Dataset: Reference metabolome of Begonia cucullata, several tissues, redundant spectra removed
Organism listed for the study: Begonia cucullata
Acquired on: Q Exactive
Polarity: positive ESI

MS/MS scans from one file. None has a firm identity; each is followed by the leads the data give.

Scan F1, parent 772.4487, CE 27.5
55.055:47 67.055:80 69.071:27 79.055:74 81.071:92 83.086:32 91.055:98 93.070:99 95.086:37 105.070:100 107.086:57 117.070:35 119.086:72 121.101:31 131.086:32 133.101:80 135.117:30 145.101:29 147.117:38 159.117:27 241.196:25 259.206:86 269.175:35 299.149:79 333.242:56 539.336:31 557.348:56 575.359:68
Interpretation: Likely formula C39H62O14 ([M+NH4]+, ion C39H66NO14+).
Peak assignments: 55.055: C4H7+; 67.055: C5H7+; 69.071: C5H9+; 79.055: C6H7+; 81.071: C6H9+; 83.086: C6H11+; 91.055: C7H7+; 93.070: C7H9+; 95.086: C7H11+; 105.070: C8H9+; 107.086: C8H11+; 117.070: C9H9+; 119.086: C9H11+; 121.101: C9H13+; 131.086: C10H11+; 133.101: C10H13+; 135.117: C10H15+; 145.101: C11H13+; 147.117: C11H15+; 159.117: C12H15+; 241.196: C18H25+; 259.206: C18H27O+; 269.175: C15H25O4+; 299.149: C15H23O6+; 333.242: C21H33O3+; 575.359: C33H51O8+

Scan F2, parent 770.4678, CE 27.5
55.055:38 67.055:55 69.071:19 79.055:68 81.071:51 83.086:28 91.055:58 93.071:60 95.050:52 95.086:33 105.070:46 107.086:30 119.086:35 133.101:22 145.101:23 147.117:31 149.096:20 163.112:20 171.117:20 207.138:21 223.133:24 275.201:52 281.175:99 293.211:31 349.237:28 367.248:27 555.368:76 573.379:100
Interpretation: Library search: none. Formula: undetermined. Low-mass fragments fit 171.117 C13H15+, 163.112 C11H15O+, 149.096 C10H13O+, 147.117 C11H15+, 145.101 C11H13+, 133.101 C10H13+, 119.086 C9H11+, 107.086 C8H11+, 105.070 C8H9+, 95.086 C7H11+, 95.050 C6H7O+, 93.071 C7H9+, 91.055 C7H7+, 83.086 C6H11+, 81.071 C6H9+, 79.055 C6H7+. Commonly read as 91.055 (benzyl or tropylium), though other structures fit.

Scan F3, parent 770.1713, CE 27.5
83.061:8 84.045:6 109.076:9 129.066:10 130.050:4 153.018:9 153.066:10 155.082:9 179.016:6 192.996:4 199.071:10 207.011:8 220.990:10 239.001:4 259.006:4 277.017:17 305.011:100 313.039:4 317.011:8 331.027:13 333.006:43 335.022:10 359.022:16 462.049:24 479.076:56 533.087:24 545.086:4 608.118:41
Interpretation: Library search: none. Formula: undetermined. Mass differences fit C6H10O5 to 608.118. Low-mass fragments fit 155.082 C7H11N2O2+, 153.066 C7H9N2O2+, 129.066 C5H9N2O2+, 109.076 C6H9N2+, 84.045 C4H6NO+, 83.061 C4H7N2+.

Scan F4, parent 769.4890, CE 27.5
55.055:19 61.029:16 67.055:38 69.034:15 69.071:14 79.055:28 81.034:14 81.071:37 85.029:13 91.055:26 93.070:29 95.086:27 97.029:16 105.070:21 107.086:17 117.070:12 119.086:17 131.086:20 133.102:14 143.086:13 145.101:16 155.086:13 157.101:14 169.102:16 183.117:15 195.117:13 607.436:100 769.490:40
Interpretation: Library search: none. Formula: undetermined. Mass differences fit C6H10O5 to 607.436. Low-mass fragments fit 169.102 C13H13+, 157.101 C12H13+, 155.086 C12H11+, 145.101 C11H13+, 143.086 C11H11+, 133.102 C10H13+, 131.086 C10H11+, 119.086 C9H11+, 117.070 C9H9+, 107.086 C8H11+, 105.070 C8H9+, 97.029 C5H5O2+, 95.086 C7H11+, 93.070 C7H9+, 91.055 C7H7+, 85.029 C4H5O2+, 81.034 C5H5O+. Commonly read as 91.055 (benzyl or tropylium), though other structures fit.

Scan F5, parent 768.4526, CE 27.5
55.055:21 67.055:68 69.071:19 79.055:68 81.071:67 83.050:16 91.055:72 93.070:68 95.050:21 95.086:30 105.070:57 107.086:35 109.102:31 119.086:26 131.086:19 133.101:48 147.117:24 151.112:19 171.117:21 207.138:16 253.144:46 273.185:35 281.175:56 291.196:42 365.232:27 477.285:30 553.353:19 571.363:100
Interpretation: Likely formula C40H62O13 ([M+NH4]+, ion C40H66NO13+).
Peak assignments: 55.055: C4H7+; 67.055: C5H7+; 69.071: C5H9+; 79.055: C6H7+; 81.071: C6H9+; 83.050: C5H7O+; 91.055: C7H7+; 93.070: C7H9+; 95.050: C6H7O+; 95.086: C7H11+; 105.070: C8H9+; 107.086: C8H11+; 109.102: C8H13+; 119.086: C9H11+; 131.086: C10H11+; 133.101: C10H13+; 147.117: C11H15+; 151.112: C10H15O+; 171.117: C13H15+; 207.138: C13H19O2+; 253.144: C14H21O4+; 273.185: C18H25O2+; 281.175: C16H25O4+; 291.196: C18H27O3+; 365.232: C21H33O5+; 477.285: C27H41O7+; 571.363: C34H51O7+

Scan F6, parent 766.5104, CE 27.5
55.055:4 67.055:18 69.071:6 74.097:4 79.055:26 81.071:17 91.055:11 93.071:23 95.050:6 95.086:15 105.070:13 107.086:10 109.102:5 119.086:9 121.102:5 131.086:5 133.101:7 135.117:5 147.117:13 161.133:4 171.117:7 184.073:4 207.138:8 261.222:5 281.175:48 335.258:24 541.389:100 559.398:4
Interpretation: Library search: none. Formula: undetermined. Low-mass fragments fit 171.117 C13H15+, 147.117 C11H15+, 135.117 C10H15+, 133.101 C10H13+, 119.086 C9H11+, 107.086 C8H11+, 105.070 C8H9+, 95.086 C7H11+, 95.050 C6H7O+, 93.071 C7H9+, 91.055 C7H7+, 69.071 C5H9+.

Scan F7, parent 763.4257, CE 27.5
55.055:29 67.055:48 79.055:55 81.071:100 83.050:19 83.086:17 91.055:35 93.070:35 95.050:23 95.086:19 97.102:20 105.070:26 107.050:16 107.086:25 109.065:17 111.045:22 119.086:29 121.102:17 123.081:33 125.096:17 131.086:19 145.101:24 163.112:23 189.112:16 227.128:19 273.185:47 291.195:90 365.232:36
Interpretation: Ion formula probably C41H63O13+.
Peak assignments: 55.055: C4H7+; 67.055: C5H7+; 79.055: C6H7+; 81.071: C6H9+; 83.050: C5H7O+; 83.086: C6H11+; 91.055: C7H7+; 93.070: C7H9+; 95.050: C6H7O+; 95.086: C7H11+; 97.102: C7H13+; 105.070: C8H9+; 107.050: C7H7O+; 107.086: C8H11+; 109.065: C7H9O+; 111.045: C6H7O2+; 119.086: C9H11+; 121.102: C9H13+; 123.081: C8H11O+; 125.096: C8H13O+; 131.086: C10H11+; 145.101: C11H13+; 163.112: C11H15O+; 189.112: C9H17O4+; 227.128: C12H19O4+; 273.185: C18H25O2+; 291.195: C18H27O3+; 365.232: C21H33O5+

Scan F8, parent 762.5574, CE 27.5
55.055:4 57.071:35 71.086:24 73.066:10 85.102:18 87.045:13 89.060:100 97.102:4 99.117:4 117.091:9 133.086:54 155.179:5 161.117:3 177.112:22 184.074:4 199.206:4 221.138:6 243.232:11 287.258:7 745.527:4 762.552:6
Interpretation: Likely formula C37H76O14 ([M+NH4]+, ion C37H80NO14+). Class: Organooxygen compounds.
Peak assignments: 57.071: C4H9+; 71.086: C5H11+; 73.066: C4H9O+; 85.102: C6H13+; 87.045: C4H7O2+; 89.060: C4H9O2+; 99.117: C7H15+; 117.091: C6H13O2+; 133.086: C6H13O3+; 155.179: C11H23+; 177.112: C8H17O4+; 199.206: C13H27O+; 221.138: C10H21O5+; 243.232: C15H31O2+; 287.258: C17H35O3+; 762.552: C37H80NO14+ precursor
Possible structures for C37H76O14 [M+NH4]+ (probability): CCCCCCCCCCCOCCOCCOCCOCCOCCOCCOCCOCCOCCOCCOCCOCCOCCO: 0.46; none of these: 0.54

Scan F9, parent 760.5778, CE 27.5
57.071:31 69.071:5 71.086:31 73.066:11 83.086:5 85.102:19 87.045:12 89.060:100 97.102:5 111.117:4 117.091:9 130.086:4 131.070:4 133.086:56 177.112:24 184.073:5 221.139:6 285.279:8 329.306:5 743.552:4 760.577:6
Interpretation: Tentatively CCCCCCCCCCCCCCOCCOCCOCCOCCOCCOCCOCCOCCOCCOCCOCCOCCO or a related isomer (C38H78O13, [M+NH4]+). Class: Organooxygen compounds.
Peak assignments: 57.071: C4H9+; 69.071: C5H9+; 71.086: C5H11+; 73.066: C4H9O+; 83.086: C6H11+; 85.102: C6H13+; 87.045: C4H7O2+; 89.060: C4H9O2+; 97.102: C7H13+; 117.091: C6H13O2+; 133.086: C6H13O3+; 177.112: C8H17O4+; 221.139: C10H21O5+; 285.279: C18H37O2+; 329.306: C20H41O3+; 743.552: C38H79O13+ (NH3 lost); 760.577: C38H82NO13+ precursor
Possible structures for C38H78O13 [M+NH4]+ (probability): CCCCCCCCCCCCCCOCCOCCOCCOCCOCCOCCOCCOCCOCCOCCOCCOCCO: 0.52; none of these: 0.48

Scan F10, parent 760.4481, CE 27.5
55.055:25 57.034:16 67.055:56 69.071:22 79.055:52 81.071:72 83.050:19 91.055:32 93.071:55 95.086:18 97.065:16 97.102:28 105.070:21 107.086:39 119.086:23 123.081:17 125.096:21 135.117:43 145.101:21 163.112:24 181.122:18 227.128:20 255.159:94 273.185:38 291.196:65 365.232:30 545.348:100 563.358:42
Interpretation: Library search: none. Formula: undetermined. Low-mass fragments fit 163.112 C11H15O+, 145.101 C11H13+, 135.117 C10H15+, 125.096 C8H13O+, 123.081 C8H11O+, 119.086 C9H11+, 107.086 C8H11+, 105.070 C8H9+, 97.102 C7H13+, 97.065 C6H9O+, 95.086 C7H11+, 93.071 C7H9+, 91.055 C7H7+, 83.050 C5H7O+. Commonly read as 91.055 (benzyl or tropylium), though other structures fit.

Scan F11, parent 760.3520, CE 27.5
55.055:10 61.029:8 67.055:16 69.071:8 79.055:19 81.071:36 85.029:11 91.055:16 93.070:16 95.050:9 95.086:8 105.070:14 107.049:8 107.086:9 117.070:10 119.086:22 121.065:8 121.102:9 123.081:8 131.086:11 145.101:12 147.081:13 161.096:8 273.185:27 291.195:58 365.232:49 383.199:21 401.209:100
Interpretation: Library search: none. Formula: undetermined. Low-mass fragments fit 145.101 C11H13+, 131.086 C10H11+, 123.081 C8H11O+, 121.102 C9H13+, 121.065 C8H9O+, 119.086 C9H11+, 117.070 C9H9+, 107.086 C8H11+, 107.049 C7H7O+, 105.070 C8H9+, 95.086 C7H11+, 95.050 C6H7O+, 93.070 C7H9+, 91.055 C7H7+, 85.029 C4H5O2+, 81.071 C6H9+. Commonly read as 91.055 (benzyl or tropylium), though other structures fit.

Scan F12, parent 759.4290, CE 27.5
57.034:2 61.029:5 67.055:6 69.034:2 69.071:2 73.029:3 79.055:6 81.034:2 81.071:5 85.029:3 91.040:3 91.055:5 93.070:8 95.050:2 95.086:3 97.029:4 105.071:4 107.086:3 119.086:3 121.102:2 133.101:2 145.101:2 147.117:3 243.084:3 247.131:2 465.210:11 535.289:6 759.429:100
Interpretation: Likely formula C40H64O12 ([M+Na]+, ion C40H64NaO12+).
Peak assignments: 57.034: C3H5O+; 61.029: C2H5O2+; 67.055: C5H7+; 69.034: C4H5O+; 69.071: C5H9+; 73.029: C3H5O2+; 79.055: C6H7+; 81.034: C5H5O+; 81.071: C6H9+; 85.029: C4H5O2+; 91.040: C3H7O3+; 91.055: C7H7+; 93.070: C7H9+; 95.050: C6H7O+; 95.086: C7H11+; 97.029: C5H5O2+; 105.071: C8H9+; 107.086: C8H11+; 119.086: C9H11+; 121.102: C9H13+; 133.101: C10H13+; 145.101: C11H13+; 147.117: C11H15+; 243.084: C9H16NaO6+; 247.131: C13H20NaO3+; 465.210: C22H34NaO9+; 535.289: C27H44NaO9+; 759.429: C40H64NaO12+ precursor
Possible structures for C40H64O12 [M+Na]+ (probability): Nonactin, CC1CC2CCC(O2)C(C)C(=O)OC(C)CC2CCC(O2)C(C)C(=O)OC(C)CC2CCC(O2)C(C)C(=O)OC(C)CC2CCC(O2)C(C)C(=O)O1: 0.10; none of these: 0.90

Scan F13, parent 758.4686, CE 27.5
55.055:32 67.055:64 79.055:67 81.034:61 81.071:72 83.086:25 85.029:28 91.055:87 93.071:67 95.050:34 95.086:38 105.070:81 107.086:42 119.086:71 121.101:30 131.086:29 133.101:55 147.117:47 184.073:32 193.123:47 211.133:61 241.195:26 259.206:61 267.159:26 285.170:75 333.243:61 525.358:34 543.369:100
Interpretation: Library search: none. Formula: undetermined. Low-mass fragments fit 147.117 C11H15+, 133.101 C10H13+, 131.086 C10H11+, 121.101 C9H13+, 119.086 C9H11+, 107.086 C8H11+, 105.070 C8H9+, 95.086 C7H11+, 95.050 C6H7O+, 93.071 C7H9+, 91.055 C7H7+, 85.029 C4H5O2+, 83.086 C6H11+. Commonly read as 91.055 (benzyl or tropylium), though other structures fit.

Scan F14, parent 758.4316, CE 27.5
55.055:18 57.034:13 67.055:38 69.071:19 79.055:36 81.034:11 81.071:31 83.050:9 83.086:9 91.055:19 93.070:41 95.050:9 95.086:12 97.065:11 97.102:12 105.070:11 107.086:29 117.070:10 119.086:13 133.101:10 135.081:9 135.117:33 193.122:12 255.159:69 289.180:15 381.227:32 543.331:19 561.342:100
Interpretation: Likely formula C38H60O14 ([M+NH4]+, ion C38H64NO14+).
Peak assignments: 55.055: C4H7+; 57.034: C3H5O+; 67.055: C5H7+; 69.071: C5H9+; 79.055: C6H7+; 81.034: C5H5O+; 81.071: C6H9+; 83.050: C5H7O+; 83.086: C6H11+; 91.055: C7H7+; 93.070: C7H9+; 95.050: C6H7O+; 95.086: C7H11+; 97.065: C6H9O+; 97.102: C7H13+; 105.070: C8H9+; 107.086: C8H11+; 117.070: C9H9+; 119.086: C9H11+; 133.101: C10H13+; 135.081: C9H11O+; 135.117: C10H15+; 193.122: C12H17O2+; 255.159: C14H23O4+; 289.180: C18H25O3+; 381.227: C21H33O6+; 561.342: C32H49O8+

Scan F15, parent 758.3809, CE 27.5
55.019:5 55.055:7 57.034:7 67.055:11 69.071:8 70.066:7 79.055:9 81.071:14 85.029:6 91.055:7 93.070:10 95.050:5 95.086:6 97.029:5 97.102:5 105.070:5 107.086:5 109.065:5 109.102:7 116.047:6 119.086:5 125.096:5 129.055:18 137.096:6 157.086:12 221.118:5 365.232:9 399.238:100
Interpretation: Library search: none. Tentative formulas, best first: C33H60NO18+, score 0.54. If C33H60NO18+: peaks explained: 399.238 C21H35O7+, 365.232 C21H33O5+, 221.118 C13H17O3+, 157.086 C8H13O3+, 137.096 C9H13O+, 129.055 C6H9O3+, 125.096 C8H13O+, 119.086 C9H11+, 109.102 C8H13+, 109.065 C7H9O+, 107.086 C8H11+, 105.070 C8H9+, 97.102 C7H13+, 97.029 C5H5O2+, 95.086 C7H11+, 95.050 C6H7O+, 93.070 C7H9+, 91.055 C7H7+, 85.029 C4H5O2+, 81.071 C6H9+, 79.055 C6H7+, 69.071 C5H9+, 67.055 C5H7+, 57.034 C3H5O+, 55.055 C4H7+, 55.019 C3H3O+.
